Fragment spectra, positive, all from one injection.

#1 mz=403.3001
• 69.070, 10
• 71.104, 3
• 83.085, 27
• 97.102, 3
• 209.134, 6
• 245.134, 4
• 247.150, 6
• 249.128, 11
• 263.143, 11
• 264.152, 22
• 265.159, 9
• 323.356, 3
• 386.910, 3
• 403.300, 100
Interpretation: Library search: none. Candidate ion formulas, none certain: C29H39O+ 0.86. Small ions: 97.102 C7H13+, 83.085 C6H11+, 69.070 C5H9+. Eluted at 1386 s.

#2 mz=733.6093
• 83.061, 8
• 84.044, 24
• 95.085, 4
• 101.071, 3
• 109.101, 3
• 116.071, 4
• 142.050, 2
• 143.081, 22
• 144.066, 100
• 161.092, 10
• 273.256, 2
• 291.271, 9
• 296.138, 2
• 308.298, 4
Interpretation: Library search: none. Candidate ion formulas, none certain: C44H81N2O6+ 0.33. Small ions: 161.092 C6H13N2O3+, 144.066 C6H10NO3+, 143.081 C6H11N2O2+, 84.044 C4H6NO+, 83.061 C4H7N2+. Commonly read as 84.044 (glutamate or glutamine fragment), though other structures fit. Eluted at 1388 s.

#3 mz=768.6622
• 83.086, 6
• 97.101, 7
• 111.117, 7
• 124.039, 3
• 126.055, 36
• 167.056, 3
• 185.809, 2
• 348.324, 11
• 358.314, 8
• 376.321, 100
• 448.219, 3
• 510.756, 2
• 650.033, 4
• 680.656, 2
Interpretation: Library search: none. No confident formula. Small ions: 126.055 C6H8NO2+, 111.117 C8H15+, 97.101 C7H13+, 83.086 C6H11+. Eluted at 1388 s.

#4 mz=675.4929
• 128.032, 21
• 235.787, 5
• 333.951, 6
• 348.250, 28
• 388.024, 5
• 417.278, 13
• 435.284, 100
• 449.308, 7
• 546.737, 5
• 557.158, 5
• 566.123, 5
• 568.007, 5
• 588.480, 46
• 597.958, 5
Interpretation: C37H68N2NaO7+; most likely C37H68N2O7 as [M+Na]+. No structure assigned. A better scan would help confirm this. Eluted at 1392 s.
Candidates for C37H68N2O7 [M+Na]+, with the chance of each: CC(C)CCCCCCCC=CCCC(=O)OC(CCCCCCCCCCCC(C)C)CC(=O)NCC(=O)NC(CO)C(=O)O 0.36 | CCCCCC=CCCCCCCCC(=O)OC(CCCCCCCC)CCCCCCCC(=O)NCC(=O)NC(CO)C(=O)O 0.08 | CCCCCC=CCCCCCCCC(=O)OC(CCCCCCC)CCCCCCCCC(=O)NCC(=O)NC(CO)C(=O)O (in silico) 0.03 | none of these 0.53

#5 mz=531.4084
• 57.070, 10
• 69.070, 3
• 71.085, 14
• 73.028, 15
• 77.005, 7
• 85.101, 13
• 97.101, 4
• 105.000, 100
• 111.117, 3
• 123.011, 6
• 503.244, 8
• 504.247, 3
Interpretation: Fragments: 105.000 C3H5O2S+, 73.028 C3H5O2+, 71.085 C5H11+. [M+H]+ of C30H58O5S; probably CCCCCCCCCCCCOC(=O)CCSCCC(=O)OCCCCCCC(O)CCCCC or a near isomer. Likely class: Carboxylic acids and derivatives. Eluted at 1393 s.
Candidates for C30H58O5S [M+H]+, with the chance of each: Didodecyl 3,3'-sulphinylbispropionate, CCCCCCCCCCCCOC(=O)CC[S+]([O-])CCC(=O)OCCCCCCCCCCCC 0.30 | CCCCCCCCCCCCOC(=O)CCSCCC(=O)OCCCCCCC(O)CCCCC 0.05 | CCCCCCCCCCCCOC(=O)CCSCC(O)C(=O)OCCCCCCCCCCCC 0.04 | CC(C)CCCCCCCCCOC(=O)CC[S+]([O-])CCC(=O)OCCCCCCCCCC(C)C (in silico) 0.03 | CCCCCCCCCCCCOC(=O)CCSCCC(=O)OCCCCCCCCCCCCO (in silico) 0.03 | none of these 0.55

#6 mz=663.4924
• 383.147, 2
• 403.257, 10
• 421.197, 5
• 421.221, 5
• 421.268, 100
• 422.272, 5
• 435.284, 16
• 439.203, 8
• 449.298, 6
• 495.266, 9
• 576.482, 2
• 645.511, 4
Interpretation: Peaks explained: 449.298 C23H42N2NaO5+, 435.284 C22H40N2NaO5+, 421.268 C21H38N2NaO5+, 403.257 C21H36N2NaO4+. [M+Na]+ of C36H68N2O7; a weak lead is Topostin D (D640), CCCCCCCCCCCCCC(CC(=O)NCC(=O)NC(CO)C(=O)O)OC(=O)CCCCCCCCCCCC(C)C or something close to it. Eluted at 1396 s.
Candidates for C36H68N2O7 [M+Na]+, with the chance of each: CC(C)CCCCCCCCCCCC(=O)OC(CCCCCCCCCCC(C)C)CC(=O)NCC(=O)NC(CO)C(=O)O 0.30 | Topostin D (D640), CCCCCCCCCCCCCC(CC(=O)NCC(=O)NC(CO)C(=O)O)OC(=O)CCCCCCCCCCCC(C)C 0.07 | NAGlySer 15:0/16:0, CCCCCCCCCCCCCCC(=O)OC(CCCCCCCC)CCCCCCC(=O)NCC(=O)NC(CO)C(=O)O 0.05 | CC(C)CCCCCCCCCCCC(CC(=O)NCC(=O)NC(CO)C(=O)O)OC(=O)CCCCCCCCCCC(C)C (in silico) 0.04 | none of these 0.54

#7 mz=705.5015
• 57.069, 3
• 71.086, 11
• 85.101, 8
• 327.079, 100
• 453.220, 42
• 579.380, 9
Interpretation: Main product ions: 453.220 C27H34O4P+, 327.079 C18H16O4P+, 85.101 C6H13+, 71.086 C5H11+. Ion formula probably C45H70O4P+. Eluted at 1399 s.
Candidates for C45H69O4P [M+H]+, with the chance of each: tris(2-nonylphenyl) phosphate, CCCCCCCCCc1ccccc1OP(=O)(Oc1ccccc1CCCCCCCCC)Oc1ccccc1CCCCCCCCC 0.09 | tris[2-(7-methyloctyl)phenyl] phosphate, CC(C)CCCCCCc1ccccc1OP(=O)(Oc1ccccc1CCCCCCC(C)C)Oc1ccccc1CCCCCCC(C)C 0.07 | tris(4-nonylphenyl) phosphate, CCCCCCCCCc1ccc(OP(=O)(Oc2ccc(CCCCCCCCC)cc2)Oc2ccc(CCCCCCCCC)cc2)cc1 0.07 | CCCCCCC(C)(C)c1ccc(OP(=O)(Oc2ccc(C(C)(C)CCCCCC)cc2)Oc2ccc(C(C)(C)CCCCCC)cc2)cc1 (in silico) 0.04 | none of these 0.73

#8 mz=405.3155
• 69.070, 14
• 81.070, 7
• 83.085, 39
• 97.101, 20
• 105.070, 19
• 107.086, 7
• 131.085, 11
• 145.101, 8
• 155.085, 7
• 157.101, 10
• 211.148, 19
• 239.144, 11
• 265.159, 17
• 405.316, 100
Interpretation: Assigned ions: 105.070 C8H9+, 97.101 C7H13+, 83.085 C6H11+. Ion formula probably C29H41O+. Eluted at 1401 s.

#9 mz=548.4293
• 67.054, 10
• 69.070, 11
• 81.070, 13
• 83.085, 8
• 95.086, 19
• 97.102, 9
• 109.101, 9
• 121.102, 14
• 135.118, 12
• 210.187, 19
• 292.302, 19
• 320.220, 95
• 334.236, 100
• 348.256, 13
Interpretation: Ion formula probably C31H59NNaO5+. Eluted at 1402 s.

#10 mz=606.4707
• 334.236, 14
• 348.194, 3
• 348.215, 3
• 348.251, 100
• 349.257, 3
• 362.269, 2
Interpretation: Fragments: 348.251 C19H35NNaO3+, 334.236 C18H33NNaO3+. Ion formula probably C34H65NNaO6+. Eluted at 1405 s.

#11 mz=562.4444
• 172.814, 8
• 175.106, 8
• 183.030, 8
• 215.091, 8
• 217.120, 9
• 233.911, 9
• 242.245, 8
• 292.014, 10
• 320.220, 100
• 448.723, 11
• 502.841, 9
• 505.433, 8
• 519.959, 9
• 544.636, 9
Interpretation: C32H61NNaO5+; most likely C32H61NO5 as [M+Na]+. No structure assigned. A better scan would help confirm this. Eluted at 1409 s.
Candidates for C32H61NO5 [M+Na]+, with the chance of each: CC(C)CCCCCCCCCCCC(=O)OC(CCCCCCCCCC(C)C)CC(=O)NCC(=O)O 0.30 | 2-(8-pentadecanoyloxypentadecanoylamino)acetic acid, CCCCCCCCCCCCCCC(=O)OC(CCCCCCC)CCCCCCC(=O)NCC(=O)O 0.07 | CCCCCCCCCCCCC(CC(=O)NCC(=O)O)OC(=O)CCCCCCCCCCCC(C)C (in silico) 0.04 | CC(C)CCCCCCCCCCC(=O)OC(CCCCCCCCCCC(C)C)CC(=O)NCC(=O)O 0.03 | none of these 0.56

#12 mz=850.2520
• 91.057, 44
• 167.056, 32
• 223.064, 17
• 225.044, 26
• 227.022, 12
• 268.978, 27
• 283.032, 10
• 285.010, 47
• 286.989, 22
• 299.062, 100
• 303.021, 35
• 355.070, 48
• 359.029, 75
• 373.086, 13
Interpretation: Reads as siloxane background ion. Eluted at 1415 s.

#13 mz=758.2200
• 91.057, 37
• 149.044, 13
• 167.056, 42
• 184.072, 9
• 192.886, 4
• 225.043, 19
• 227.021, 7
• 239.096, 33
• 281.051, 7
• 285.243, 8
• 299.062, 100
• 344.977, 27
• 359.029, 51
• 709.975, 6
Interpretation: Reads as siloxane background ion. Eluted at 1443 s.

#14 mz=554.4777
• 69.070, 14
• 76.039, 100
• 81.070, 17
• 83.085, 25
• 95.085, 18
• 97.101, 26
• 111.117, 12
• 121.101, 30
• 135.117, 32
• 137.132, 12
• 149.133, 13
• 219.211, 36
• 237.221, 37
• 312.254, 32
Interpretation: Assigned ions: 237.221 C16H29O+, 219.211 C16H27+, 135.117 C10H15+, 76.039 C2H6NO2+. [M+H]+ of C33H63NO5; a weak lead is CC(C)CCCCCCCCCCCC(=O)OC(CCCCCCCCCCC(C)C)CC(=O)NCC(=O)O or something close to it. Eluted at 1444 s.
Candidates for C33H63NO5 [M+H]+, with the chance of each: Topostin B-553, CCCCCCCCCCCCCC(CC(=O)NCC(=O)O)OC(=O)CCCCCCCCCCCC(C)C 0.15 | CC(C)CCCCCCCCCCCC(=O)OC(CCCCCCCCCCC(C)C)CC(=O)NCC(=O)O 0.12 | none of these 0.73

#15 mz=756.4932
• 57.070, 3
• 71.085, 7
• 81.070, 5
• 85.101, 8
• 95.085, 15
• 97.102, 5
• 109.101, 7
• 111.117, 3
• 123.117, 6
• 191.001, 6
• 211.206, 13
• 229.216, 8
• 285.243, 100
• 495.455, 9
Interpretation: Probably SQDG 28:0, C37H70O12S, as [M+NH4]+. Eluted at 1446 s.

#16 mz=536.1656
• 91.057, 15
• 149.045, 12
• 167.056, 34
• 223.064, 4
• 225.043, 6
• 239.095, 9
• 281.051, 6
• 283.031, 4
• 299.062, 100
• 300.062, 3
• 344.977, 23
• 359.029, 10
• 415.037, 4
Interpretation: Reads as siloxane background ion. Eluted at 1446 s.

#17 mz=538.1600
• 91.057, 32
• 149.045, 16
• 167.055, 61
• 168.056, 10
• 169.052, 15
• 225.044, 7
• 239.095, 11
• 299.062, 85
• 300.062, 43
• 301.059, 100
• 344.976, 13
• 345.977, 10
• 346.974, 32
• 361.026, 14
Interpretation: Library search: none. No confident formula. Small ions: 168.056 C10H6N3+, 149.045 C5H9O5+. Eluted at 1447 s.

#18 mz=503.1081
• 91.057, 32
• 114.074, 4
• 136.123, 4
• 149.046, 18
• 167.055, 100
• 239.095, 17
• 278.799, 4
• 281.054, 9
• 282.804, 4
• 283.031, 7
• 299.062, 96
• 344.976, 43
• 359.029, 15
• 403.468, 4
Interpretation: Reads as siloxane background ion. Eluted at 1448 s.

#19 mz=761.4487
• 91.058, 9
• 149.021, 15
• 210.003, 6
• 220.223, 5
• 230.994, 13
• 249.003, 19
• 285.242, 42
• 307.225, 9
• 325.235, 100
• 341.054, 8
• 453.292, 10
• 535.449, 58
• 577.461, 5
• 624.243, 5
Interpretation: C37H70NaO12S+; most likely C37H70O12S as [M+Na]+. No structure assigned. Likely class: Glycerolipids. A better scan would help confirm this. Eluted at 1449 s.

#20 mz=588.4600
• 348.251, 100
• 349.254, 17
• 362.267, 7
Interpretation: Fragments: 362.267 C20H37NNaO3+, 348.251 C19H35NNaO3+. C34H63NNaO5+; most likely C34H63NO5 as [M+Na]+. No structure assigned. Likely class: Carboxylic acids and derivatives. Eluted at 1452 s.
Candidates for C34H63NO5 [M+Na]+, with the chance of each: CC(C)CCCCCCCC=CCCC(=O)OC(CCCCCCCCCCCC(C)C)CC(=O)NCC(=O)O 0.30 | CCCCCC=CCCCCCCCC(=O)OC(CCCCCCCC)CCCCCCCC(=O)NCC(=O)O 0.14 | 2-[9-[(Z)-tetradec-9-enoyl]oxyoctadecanoylamino]acetic acid, CCCCC=CCCCCCCCC(=O)OC(CCCCCCCCC)CCCCCCCC(=O)NCC(=O)O 0.03 | none of these 0.53

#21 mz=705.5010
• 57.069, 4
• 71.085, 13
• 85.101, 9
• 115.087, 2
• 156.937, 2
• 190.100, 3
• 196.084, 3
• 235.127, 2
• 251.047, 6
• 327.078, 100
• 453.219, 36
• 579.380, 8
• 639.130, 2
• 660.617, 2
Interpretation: Peaks explained: 453.219 C27H34O4P+, 327.078 C18H16O4P+, 71.085 C5H11+. Ion formula probably C45H70O4P+. Eluted at 1456 s.
Candidates for C45H69O4P [M+H]+, with the chance of each: tris(2-nonylphenyl) phosphate, CCCCCCCCCc1ccccc1OP(=O)(Oc1ccccc1CCCCCCCCC)Oc1ccccc1CCCCCCCCC 0.09 | tris[2-(7-methyloctyl)phenyl] phosphate, CC(C)CCCCCCc1ccccc1OP(=O)(Oc1ccccc1CCCCCCC(C)C)Oc1ccccc1CCCCCCC(C)C 0.07 | tris(4-nonylphenyl) phosphate, CCCCCCCCCc1ccc(OP(=O)(Oc2ccc(CCCCCCCCC)cc2)Oc2ccc(CCCCCCCCC)cc2)cc1 0.07 | CCCCCCC(C)(C)c1ccc(OP(=O)(Oc2ccc(C(C)(C)CCCCCC)cc2)Oc2ccc(C(C)(C)CCCCCC)cc2)cc1 (in silico) 0.04 | none of these 0.73

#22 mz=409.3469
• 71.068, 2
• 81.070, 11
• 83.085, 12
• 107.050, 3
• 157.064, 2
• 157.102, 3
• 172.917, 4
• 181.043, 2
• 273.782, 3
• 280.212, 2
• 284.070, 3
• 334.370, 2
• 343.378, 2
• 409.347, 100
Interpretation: The ion is C29H45O+. A better scan would help confirm this. Eluted at 1467 s.

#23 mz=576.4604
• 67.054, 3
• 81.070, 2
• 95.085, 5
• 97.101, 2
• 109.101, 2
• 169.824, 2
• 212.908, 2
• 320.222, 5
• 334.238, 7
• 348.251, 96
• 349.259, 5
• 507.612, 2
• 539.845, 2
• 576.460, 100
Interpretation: Main product ions: 348.251 C19H35NNaO3+, 95.085 C7H11+. C33H63NNaO5+; most likely C33H63NO5 as [M+Na]+. No structure assigned. Eluted at 1471 s.
Candidates for C33H63NO5 [M+Na]+, with the chance of each: CC(C)CCCCCCCCCCCC(CC(=O)NCC(=O)O)OC(=O)CCCCCCCCCCC(C)C 0.19 | 2-(9-tetradecanoyloxyheptadecanoylamino)acetic acid, CCCCCCCCCCCCCC(=O)OC(CCCCCCCC)CCCCCCCC(=O)NCC(=O)O 0.09 | CCCCCCCCCCCCCC(=O)OC(CCCCCCCCCCCC(C)C)CC(=O)NCC(=O)O 0.04 | none of these 0.68

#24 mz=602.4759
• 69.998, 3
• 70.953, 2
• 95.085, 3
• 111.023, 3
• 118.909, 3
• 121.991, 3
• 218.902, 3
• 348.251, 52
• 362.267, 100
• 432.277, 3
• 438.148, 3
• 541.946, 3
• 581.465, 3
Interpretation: C35H65NNaO5+; most likely C35H65NO5 as [M+Na]+. No structure assigned. A better scan would help confirm this. Eluted at 1473 s.
Candidates for C35H65NO5 [M+Na]+, with the chance of each: COC(=O)CNC(=O)CC(CCCCCCCCCCCC(C)C)OC(=O)CCC=CCCCCCCCC(C)C 0.11 | 2-[9-[(Z)-pentadec-9-enoyl]oxyoctadecanoylamino]acetic acid, CCCCCC=CCCCCCCCC(=O)OC(CCCCCCCCC)CCCCCCCC(=O)NCC(=O)O 0.11 | CC(C)CCCCCCCC=CCCC(=O)OC(CCCCCCCCCCCCC(C)C)CC(=O)NCC(=O)O (in silico) 0.06 | none of these 0.72

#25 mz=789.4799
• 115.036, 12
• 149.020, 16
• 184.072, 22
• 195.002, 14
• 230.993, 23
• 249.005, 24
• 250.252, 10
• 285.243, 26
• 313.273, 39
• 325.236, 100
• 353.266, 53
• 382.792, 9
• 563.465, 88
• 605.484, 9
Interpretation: Main product ions: 563.465 C33H64NaO5+, 325.236 C17H34NaO4+. Tentatively the lipid SQDG 30:0 (C39H74O12S, [M+Na]+). Eluted at 1484 s.

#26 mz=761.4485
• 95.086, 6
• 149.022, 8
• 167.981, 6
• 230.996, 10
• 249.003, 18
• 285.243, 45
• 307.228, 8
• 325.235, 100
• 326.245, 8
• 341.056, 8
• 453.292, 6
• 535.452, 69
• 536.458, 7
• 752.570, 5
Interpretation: C37H70NaO12S+; most likely C37H70O12S as [M+Na]+. No structure assigned. A better scan would help confirm this. Eluted at 1488 s.

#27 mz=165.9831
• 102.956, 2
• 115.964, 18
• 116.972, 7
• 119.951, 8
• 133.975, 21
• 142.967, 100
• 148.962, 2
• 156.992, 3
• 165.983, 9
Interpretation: Reads as inorganic or metal-containing ion. Eluted at 1495 s.

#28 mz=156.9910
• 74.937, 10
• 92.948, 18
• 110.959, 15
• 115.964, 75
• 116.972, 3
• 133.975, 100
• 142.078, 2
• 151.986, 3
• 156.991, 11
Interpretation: Reads as inorganic or metal-containing ion. Eluted at 1497 s.

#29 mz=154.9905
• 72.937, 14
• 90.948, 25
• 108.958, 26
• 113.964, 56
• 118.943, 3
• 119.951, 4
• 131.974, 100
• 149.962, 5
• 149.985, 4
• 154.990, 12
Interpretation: Reads as inorganic or metal-containing ion. Eluted at 1499 s.

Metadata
Source given for the study: environmental samples
MS platform: Q Exactive
Preparation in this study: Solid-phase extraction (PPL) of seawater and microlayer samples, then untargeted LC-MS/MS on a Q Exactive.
Sample metadata: extract: solid-phase extraction (PPL); material: total organic matter; setting: seaspray mesocosm
Data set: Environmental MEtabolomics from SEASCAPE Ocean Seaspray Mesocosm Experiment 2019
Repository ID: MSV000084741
